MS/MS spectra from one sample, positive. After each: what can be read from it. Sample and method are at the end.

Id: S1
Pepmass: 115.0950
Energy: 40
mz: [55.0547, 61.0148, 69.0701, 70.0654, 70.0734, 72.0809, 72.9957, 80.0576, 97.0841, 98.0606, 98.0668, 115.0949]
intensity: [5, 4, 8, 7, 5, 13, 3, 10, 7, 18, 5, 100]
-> Losses from the precursor: H2O to 97.0841, H2O + NH3 to 80.0576. The spectrum may be mixed. Retention 372 s.

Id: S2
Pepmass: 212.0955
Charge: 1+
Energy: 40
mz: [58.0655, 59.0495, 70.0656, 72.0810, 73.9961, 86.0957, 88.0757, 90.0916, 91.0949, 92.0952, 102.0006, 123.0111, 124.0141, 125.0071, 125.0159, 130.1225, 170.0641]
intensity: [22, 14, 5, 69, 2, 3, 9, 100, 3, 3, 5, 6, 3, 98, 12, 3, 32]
assignment: ["C3H8N+", "C3H7O+", "C4H8N+", "C4H10N+", null, null, "C4H10NO+", "C4H12NO+", null, null, "C3H4NOS+", "C3H7O3S+ (C4H11NO lost)", null, null, null, null, null]
-> Likely formula C7H17NO4S ([M+H]+, ion C7H18NO4S+). Class: Organic sulfonic acids and derivatives. Retention 376 s.
Ranked candidates for C7H17NO4S [M+H]+: C[N+](C)(CCO)CCCS(=O)(=O)[O-]: 0.34; CCN(CCO)CCCS(=O)(=O)O (in silico): 0.04; none of these: 0.62

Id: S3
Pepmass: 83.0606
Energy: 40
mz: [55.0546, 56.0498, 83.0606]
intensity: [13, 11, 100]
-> Composition C4H7N2+; not identified further. May be an in-source fragment. Retention 373 s.

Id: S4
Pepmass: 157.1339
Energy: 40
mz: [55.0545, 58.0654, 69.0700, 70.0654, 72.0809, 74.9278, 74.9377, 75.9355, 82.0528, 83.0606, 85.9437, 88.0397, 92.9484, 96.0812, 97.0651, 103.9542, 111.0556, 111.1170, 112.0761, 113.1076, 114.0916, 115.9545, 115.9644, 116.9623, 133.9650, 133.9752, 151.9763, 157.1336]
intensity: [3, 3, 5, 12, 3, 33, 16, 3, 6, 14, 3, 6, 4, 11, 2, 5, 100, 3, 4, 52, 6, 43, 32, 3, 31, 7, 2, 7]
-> Composition C8H17N2O+; not identified further. Another ion of the same compound would help confirm this. Some main peaks are unassigned, so the spectrum may be mixed. The spectrum may be mixed. Retention 377 s.

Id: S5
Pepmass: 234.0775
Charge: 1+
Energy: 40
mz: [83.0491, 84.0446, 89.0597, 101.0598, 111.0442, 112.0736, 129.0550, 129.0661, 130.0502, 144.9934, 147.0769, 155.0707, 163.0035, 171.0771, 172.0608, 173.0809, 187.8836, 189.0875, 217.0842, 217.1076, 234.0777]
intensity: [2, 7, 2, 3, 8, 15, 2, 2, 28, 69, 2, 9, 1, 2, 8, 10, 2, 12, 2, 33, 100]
assignment: [null, "C4H6NO+", null, null, "C6H7O2+", "C4H11NNaO+", null, null, "C5H8NO3+", "C3H6NaO3S+ (C4H11NO lost)", null, null, null, null, null, null, null, null, null, null, "C7H17NNaO4S+ precursor"]
-> Likely formula C7H17NO4S ([M+Na]+, ion C7H17NNaO4S+). Class: Organic sulfonic acids and derivatives. The spectrum may be mixed. Retention 374 s.
Ranked candidates for C7H17NO4S [M+Na]+: C[N+](C)(CCO)CCCS(=O)(=O)[O-]: 0.34; none of these: 0.66

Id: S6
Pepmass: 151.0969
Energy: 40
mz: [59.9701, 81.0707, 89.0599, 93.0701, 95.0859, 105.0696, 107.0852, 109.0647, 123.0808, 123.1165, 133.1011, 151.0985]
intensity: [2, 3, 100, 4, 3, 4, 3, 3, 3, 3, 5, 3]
assignment: [null, null, "C4H9O2+ (C2H6O2 lost)", null, null, null, null, null, null, null, null, "C6H15O4+ precursor"]
-> Tentatively Triethylene glycol, OCCOCCOCCO or a related isomer (C6H14O4, [M+H]+). Class: Organooxygen compounds. Retention 371 s.
Ranked candidates for C6H14O4 [M+H]+: Triethylene glycol, OCCOCCOCCO: 0.46; none of these: 0.54

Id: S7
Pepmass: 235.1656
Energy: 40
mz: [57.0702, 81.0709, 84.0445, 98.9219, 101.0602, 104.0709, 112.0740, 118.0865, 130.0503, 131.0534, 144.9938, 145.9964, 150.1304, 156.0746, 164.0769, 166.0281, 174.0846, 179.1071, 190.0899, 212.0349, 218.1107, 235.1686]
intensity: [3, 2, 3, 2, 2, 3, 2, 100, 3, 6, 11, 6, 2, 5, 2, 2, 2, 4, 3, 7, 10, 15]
assignment: [null, null, null, null, null, null, null, "C5H12NO2+", null, null, null, null, null, null, null, null, null, null, null, null, null, "C10H23N2O4+ precursor"]
-> Tentative composition C10H23N2O4+. This scan alone may not settle the call. The spectrum may be mixed. Retention 372 s.

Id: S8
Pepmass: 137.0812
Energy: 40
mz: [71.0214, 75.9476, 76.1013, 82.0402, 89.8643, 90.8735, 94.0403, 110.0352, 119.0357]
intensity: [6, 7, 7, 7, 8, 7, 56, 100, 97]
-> Tentative composition C5H13O4+. The spectrum may be mixed. Retention 377 s.

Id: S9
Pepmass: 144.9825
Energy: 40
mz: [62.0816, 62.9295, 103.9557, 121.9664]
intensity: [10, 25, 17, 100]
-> Reads as inorganic or metal-containing ion. Retention 376 s.

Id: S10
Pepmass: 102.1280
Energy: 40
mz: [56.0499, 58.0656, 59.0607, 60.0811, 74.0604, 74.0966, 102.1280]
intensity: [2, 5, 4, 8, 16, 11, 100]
assignment: [null, "C3H8N+ (C3H8 lost)", null, "C3H10N+ (C3H6 lost)", null, "C4H12N+ (C2H4 lost)", "C6H16N+ precursor"]
-> Likely formula C6H15N ([M+H]+, ion C6H16N+). Class: Organonitrogen compounds. The spectrum may be mixed. Retention 373 s.
Ranked candidates: Dipropylamine, CCCNCCC as [M+H]+: 0.21; trimethyl(propyl)azanium, CCC[N+](C)(C)C as [M]+: 0.04; none of these: 0.75

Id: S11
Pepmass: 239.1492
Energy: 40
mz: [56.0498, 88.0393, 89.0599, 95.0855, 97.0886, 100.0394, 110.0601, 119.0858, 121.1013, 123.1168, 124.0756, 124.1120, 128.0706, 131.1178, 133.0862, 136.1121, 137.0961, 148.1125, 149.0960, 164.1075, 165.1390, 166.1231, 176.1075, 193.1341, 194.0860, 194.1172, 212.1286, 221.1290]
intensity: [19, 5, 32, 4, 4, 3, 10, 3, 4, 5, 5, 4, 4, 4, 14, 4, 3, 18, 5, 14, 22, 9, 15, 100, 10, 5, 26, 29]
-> Tentative composition C10H23O6+. The spectrum may be mixed. Retention 372 s.

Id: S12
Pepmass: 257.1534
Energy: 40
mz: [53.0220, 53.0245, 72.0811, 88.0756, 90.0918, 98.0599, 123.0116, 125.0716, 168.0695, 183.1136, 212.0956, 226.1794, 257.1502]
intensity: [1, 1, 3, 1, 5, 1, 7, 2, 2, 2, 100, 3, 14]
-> Losses from the precursor: C2H7N to 212.0956. Fragments with one fitting formula: 90.0918 C4H12NO+. Retention 377 s.

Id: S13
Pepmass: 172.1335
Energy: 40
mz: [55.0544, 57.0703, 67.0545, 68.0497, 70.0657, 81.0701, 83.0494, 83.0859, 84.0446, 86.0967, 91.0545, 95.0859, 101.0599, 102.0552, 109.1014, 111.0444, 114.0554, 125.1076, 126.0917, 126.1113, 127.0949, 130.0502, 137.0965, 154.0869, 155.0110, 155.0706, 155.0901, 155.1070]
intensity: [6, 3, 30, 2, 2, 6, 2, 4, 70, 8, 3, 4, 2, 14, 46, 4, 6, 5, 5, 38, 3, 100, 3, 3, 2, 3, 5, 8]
assignment: ["C4H7+", null, "C5H7+", null, null, "C6H9+ (C3H9NO2 lost)", null, "C6H11+ (C3H7NO2 lost)", "C4H6NO+ (C5H12O lost)", "C5H12N+ (C4H6O2 lost)", null, "C7H11+ (C2H7NO2 lost)", null, "C4H8NO2+ (C5H10 lost)", "C8H13+ (CH5NO2 lost)", null, "C5H8NO2+ (C4H10 lost)", null, "C7H12NO+ (C2H6O lost)", null, null, null, null, null, null, null, null, "C9H15O2+ (NH3 lost)"]
-> Likely formula C9H17NO2 ([M+H]+, ion C9H18NO2+). The spectrum may be mixed. Retention 371 s.

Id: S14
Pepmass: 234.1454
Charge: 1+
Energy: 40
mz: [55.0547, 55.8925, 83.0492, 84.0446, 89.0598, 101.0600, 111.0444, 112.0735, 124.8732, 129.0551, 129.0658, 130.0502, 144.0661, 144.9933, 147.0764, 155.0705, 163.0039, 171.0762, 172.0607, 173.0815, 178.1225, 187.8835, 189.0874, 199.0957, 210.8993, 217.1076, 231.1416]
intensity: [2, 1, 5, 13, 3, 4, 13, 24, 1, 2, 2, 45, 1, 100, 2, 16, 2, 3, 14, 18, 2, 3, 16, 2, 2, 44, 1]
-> Tentative composition C9H20N3O4+. The spectrum may be mixed. Retention 374 s.

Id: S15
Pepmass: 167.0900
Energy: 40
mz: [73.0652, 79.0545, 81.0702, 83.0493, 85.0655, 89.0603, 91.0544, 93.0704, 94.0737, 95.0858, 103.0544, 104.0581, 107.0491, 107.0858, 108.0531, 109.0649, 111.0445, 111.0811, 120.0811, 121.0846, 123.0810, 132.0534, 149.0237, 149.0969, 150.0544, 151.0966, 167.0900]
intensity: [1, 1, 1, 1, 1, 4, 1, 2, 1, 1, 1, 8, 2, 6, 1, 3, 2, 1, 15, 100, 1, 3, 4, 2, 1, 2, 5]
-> Composition C9H12NO2+; not identified further. The selected precursor is its M+1 isotope peak. Retention 372 s.

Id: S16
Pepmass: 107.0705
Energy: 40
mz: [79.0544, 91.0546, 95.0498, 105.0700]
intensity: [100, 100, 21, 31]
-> Tentative composition C4H11O3+. This spectrum alone may not be enough to confirm it. Some main peaks are unassigned, so the spectrum may be mixed. Retention 372 s.

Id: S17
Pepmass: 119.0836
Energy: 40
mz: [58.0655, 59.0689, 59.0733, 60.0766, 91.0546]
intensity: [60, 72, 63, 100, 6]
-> Fragments with one fitting formula: 58.0655 C3H8N+. The spectrum may be mixed. Retention 375 s.

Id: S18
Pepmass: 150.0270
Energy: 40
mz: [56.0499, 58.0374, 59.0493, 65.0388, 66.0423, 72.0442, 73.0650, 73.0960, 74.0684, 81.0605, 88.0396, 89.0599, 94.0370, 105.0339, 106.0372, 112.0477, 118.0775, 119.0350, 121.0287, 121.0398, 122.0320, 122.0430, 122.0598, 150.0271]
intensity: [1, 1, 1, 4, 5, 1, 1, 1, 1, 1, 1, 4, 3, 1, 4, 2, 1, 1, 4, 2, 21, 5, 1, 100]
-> Losses from the precursor: CO to 122.0320, CO2 to 106.0372. Retention 374 s.

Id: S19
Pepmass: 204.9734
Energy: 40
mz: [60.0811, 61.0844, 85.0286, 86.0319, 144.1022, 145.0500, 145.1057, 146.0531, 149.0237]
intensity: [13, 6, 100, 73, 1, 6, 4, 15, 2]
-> Unknown. The spectrum may be mixed. Retention 371 s.

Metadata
Acquired on: Thermo Q Exactive HF-X Orbitrap
Method: positive ion data-dependent MS/MS
Run type: pooled QC
Sample: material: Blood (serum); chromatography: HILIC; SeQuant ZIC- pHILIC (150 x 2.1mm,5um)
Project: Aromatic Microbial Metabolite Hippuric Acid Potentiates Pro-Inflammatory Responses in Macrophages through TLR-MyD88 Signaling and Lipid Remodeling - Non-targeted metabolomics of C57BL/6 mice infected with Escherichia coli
